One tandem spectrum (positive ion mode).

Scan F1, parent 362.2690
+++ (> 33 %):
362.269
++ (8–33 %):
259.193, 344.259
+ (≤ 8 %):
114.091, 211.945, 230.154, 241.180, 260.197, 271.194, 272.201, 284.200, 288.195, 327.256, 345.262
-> Fragments with one fitting formula: 114.091 C6H12NO+. Observed at 3.3 min.

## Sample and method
Sample origin: Euphorbiaceae
Acquired on: Q-Exactive Plus
Preparation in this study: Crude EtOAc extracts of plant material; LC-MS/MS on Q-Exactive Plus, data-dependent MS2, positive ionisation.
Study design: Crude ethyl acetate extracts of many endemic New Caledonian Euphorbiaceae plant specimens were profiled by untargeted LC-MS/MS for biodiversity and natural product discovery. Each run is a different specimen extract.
Extract: ethyl acetate
Method: Q-Exactive Plus, ddMS2, positive mode
Material: plant crude extract
Setting: New Caledonia
Title: New Caledonian Euphorbiaceae part2
